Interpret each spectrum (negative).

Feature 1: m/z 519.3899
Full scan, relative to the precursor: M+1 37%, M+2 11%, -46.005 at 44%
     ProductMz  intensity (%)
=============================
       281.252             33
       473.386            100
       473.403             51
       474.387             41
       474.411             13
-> Ion formula C28H55O8-; adduct and structure open. This scan alone may not settle the call. Much of the strong signal is not assigned to this ion. Elutes at 9.4 min.

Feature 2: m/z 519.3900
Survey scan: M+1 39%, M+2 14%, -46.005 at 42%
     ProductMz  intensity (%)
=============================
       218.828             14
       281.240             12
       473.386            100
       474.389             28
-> Best ion formula, uncertain: C28H55O8-. Elutes at 9.4 min.
Peak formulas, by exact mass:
  473.386 C27H53O6- loss of CH2O2

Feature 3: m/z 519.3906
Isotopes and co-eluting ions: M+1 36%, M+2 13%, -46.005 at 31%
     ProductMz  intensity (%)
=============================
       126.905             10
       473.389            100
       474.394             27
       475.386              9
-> Ion formula C28H55O8-; adduct and structure open. This scan alone may not settle the call. Elutes at 9.5 min.

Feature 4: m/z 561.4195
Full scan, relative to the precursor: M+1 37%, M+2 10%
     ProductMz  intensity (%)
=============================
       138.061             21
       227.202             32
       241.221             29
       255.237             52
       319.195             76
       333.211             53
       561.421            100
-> Best ion formula, uncertain: C31H61O6S-. Elutes at 9.6 min.
Peak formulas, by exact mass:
  561.421 C31H61O6S- precursor
  333.211 C17H33O4S-
  319.195 C16H31O4S-
  227.202 C14H27O2-

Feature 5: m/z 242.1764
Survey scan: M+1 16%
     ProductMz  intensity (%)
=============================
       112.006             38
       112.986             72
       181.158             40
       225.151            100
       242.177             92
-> Ion formula C13H24NO3-; adduct and structure open. Elutes at 9.6 min.

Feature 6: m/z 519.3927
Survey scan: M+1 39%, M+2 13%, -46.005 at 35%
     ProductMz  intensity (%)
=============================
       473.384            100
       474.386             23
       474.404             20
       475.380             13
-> Ion formula C28H55O8-; adduct and structure open. This scan alone may not settle the call. Elutes at 9.6 min.
Peak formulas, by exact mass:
  473.384 C27H53O6- loss of CH2O2

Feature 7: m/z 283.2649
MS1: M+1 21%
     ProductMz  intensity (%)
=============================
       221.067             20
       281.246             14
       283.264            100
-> Ion formula C18H35O2-; adduct and structure open. This scan alone may not settle the call. Elutes at 9.7 min.

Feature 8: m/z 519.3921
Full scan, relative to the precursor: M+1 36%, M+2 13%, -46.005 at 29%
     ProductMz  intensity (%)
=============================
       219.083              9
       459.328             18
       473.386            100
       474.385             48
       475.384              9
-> Ion formula C28H55O8-; adduct and structure open. This scan alone may not settle the call. Elutes at 9.8 min.
Peak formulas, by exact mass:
  473.386 C27H53O6- loss of CH2O2

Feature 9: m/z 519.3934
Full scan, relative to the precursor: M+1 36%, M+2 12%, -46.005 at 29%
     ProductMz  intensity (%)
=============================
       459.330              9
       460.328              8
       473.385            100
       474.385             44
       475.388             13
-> Best ion formula, uncertain: C34H51N2O2-. This scan alone may not settle the call. Elutes at 9.9 min.

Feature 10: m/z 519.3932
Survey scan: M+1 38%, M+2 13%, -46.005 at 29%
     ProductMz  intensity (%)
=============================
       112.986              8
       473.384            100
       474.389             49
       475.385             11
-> Ion formula C28H55O8-; adduct and structure open. This scan alone may not settle the call. Elutes at 9.9 min.
Peak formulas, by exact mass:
  473.384 C27H53O6- loss of CH2O2

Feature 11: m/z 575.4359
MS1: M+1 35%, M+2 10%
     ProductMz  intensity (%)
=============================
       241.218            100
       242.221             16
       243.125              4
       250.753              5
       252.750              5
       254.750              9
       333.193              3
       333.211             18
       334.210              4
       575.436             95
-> Tentative formulas, best first: C32H63O6S- (52% of fragment height). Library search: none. Elutes at 9.9 min.

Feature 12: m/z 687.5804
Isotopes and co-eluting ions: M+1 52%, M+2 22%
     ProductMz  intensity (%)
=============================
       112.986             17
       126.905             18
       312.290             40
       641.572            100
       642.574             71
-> Best ion formula, uncertain: C40H79O8-. This scan alone may not settle the call. Elutes at 9.9 min.

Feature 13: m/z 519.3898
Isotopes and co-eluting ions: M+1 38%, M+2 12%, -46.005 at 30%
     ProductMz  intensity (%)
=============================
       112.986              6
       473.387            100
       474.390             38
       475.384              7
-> Ion formula C28H55O8-; adduct and structure open. This scan alone may not settle the call. Elutes at 9.9 min.
Peak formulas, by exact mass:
  473.387 C27H53O6- loss of CH2O2

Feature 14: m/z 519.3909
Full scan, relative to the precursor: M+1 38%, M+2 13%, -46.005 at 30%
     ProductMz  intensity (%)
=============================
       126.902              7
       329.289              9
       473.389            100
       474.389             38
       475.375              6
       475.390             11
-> Best ion formula, uncertain: C28H55O8-. This scan alone may not settle the call. Elutes at 10.0 min.

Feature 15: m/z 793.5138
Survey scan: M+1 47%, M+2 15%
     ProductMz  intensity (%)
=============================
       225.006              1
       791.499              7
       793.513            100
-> Ion formula C41H77O12S-; adduct and structure open. This scan alone may not settle the call. Elutes at 10.0 min.

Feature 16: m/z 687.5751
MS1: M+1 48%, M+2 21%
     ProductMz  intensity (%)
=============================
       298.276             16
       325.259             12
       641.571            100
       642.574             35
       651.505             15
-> Best ion formula, uncertain: C40H79O8-. This scan alone may not settle the call. Elutes at 10.0 min.
Peak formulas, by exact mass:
  641.571 C39H77O6- loss of CH2O2

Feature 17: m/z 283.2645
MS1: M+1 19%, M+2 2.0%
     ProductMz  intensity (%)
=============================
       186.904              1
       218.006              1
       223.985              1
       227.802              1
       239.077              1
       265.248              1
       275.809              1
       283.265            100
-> Best ion formula, uncertain: C18H35O2-. Elutes at 10.1 min.

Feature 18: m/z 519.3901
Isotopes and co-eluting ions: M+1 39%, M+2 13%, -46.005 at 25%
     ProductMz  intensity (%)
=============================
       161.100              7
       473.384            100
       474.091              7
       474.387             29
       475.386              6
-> Ion formula C28H55O8-; adduct and structure open. This scan alone may not settle the call. Elutes at 10.1 min.
Peak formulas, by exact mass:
  473.384 C27H53O6- loss of CH2O2

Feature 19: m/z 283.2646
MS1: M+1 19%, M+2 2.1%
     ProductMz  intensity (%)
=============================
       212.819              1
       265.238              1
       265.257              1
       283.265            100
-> Best ion formula, uncertain: C18H35O2-. Elutes at 10.1 min.

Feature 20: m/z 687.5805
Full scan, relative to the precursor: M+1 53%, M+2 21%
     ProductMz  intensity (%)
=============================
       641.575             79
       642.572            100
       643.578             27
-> Likely inorganic or metal-containing ion. Elutes at 10.1 min.

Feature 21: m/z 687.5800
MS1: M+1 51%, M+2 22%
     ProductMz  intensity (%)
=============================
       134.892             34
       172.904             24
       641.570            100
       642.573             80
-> Likely inorganic or metal-containing ion. Elutes at 10.2 min.

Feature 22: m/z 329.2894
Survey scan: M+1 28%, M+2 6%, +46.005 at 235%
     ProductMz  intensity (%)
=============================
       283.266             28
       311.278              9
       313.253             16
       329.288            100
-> Best ion formula, uncertain: C20H41OS-. This scan alone may not settle the call. Elutes at 10.2 min.

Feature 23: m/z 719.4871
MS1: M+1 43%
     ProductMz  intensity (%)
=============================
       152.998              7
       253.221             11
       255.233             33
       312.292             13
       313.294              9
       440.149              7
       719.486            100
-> Ion formula C38H72O10P-; adduct and structure open. This scan alone may not settle the call. Elutes at 10.2 min.

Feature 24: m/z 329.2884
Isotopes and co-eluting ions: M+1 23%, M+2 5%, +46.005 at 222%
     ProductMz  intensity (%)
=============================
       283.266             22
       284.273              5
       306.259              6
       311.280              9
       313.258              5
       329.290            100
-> Best ion formula, uncertain: C20H41OS-. This scan alone may not settle the call. Elutes at 10.2 min.

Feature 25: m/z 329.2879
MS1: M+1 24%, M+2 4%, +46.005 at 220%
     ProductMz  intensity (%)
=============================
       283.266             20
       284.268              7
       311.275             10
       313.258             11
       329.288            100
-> Best ion formula, uncertain: C20H41OS-. This scan alone may not settle the call. Elutes at 10.3 min.

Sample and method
Source: Asparagopsis taxiformis
MS platform: Bruker timsTOF
Study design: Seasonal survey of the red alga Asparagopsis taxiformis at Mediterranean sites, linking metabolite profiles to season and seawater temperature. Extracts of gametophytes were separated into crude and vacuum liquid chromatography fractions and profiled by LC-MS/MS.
Run details: time: Summer; material: gametophyte thalli; extract: crude extract; sampling year: 2021; site: Bat galim
Project: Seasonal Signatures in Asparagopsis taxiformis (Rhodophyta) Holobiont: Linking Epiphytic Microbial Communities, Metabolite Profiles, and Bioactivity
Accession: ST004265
